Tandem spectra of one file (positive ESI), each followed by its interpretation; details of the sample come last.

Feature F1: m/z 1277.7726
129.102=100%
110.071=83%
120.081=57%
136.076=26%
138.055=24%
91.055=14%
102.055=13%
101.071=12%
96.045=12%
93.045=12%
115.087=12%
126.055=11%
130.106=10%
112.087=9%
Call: By mass alone: 136.076 C8H10NO+, 120.081 C8H10N+, 115.087 C5H11N2O+, 112.087 C5H10N3+, 110.071 C5H8N3+, 102.055 C4H8NO2+, 101.071 C4H9N2O+, 96.045 C5H6NO+, 93.045 C5H5N2+, 91.055 C7H7+. Commonly read as 136.076 (tyrosine immonium), 120.081 (phenylalanine immonium), 110.071 (histidine immonium), though other structures fit. Eluted at 6.1 min.

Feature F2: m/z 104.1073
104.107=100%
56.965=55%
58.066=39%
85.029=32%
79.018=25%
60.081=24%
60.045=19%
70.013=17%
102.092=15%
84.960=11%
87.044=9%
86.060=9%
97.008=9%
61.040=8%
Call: Tentative composition C5H14NO+. Eluted at 7.2 min.

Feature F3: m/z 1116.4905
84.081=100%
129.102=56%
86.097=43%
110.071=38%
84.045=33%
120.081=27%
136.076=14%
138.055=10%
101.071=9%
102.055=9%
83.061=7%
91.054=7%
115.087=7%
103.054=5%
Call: Tentative composition C52H70N13O13S+. (p = 0.54). Eluted at 6.1 min.
Peak assignments: 83.061 C4H7N2+; 84.045 C4H6NO+; 84.081 C5H10N+; 86.097 C5H12N+; 91.054 C7H7+; 101.071 C4H9N2O+; 102.055 C4H8NO2+; 103.054 C8H7+; 110.071 C5H8N3+; 115.087 C5H11N2O+; 120.081 C8H10N+; 129.102 C6H13N2O+; 136.076 C8H10NO+; 138.055 C7H8NO2+

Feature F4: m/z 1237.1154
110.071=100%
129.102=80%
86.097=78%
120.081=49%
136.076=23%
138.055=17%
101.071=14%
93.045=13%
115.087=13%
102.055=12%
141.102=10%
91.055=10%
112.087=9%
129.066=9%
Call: By mass alone: 129.066 C5H9N2O2+, 120.081 C8H10N+, 115.087 C5H11N2O+, 112.087 C5H10N3+, 110.071 C5H8N3+, 102.055 C4H8NO2+, 101.071 C4H9N2O+, 93.045 C5H5N2+, 91.055 C7H7+, 86.097 C5H12N+. Commonly read as 120.081 (phenylalanine immonium), 110.071 (histidine immonium), 86.097 (leucine or isoleucine immonium), though other structures fit. Eluted at 6.1 min.

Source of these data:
Source: Mus musculus
Acquired on: Q Exactive
This injection: extract: methanol-water (1:1); method: C8 column, positive mode, Q Exactive; treatment: carnitine; latitude and longitude as deposited: 35.19 N, 97.44 W; material: heart slices
Title: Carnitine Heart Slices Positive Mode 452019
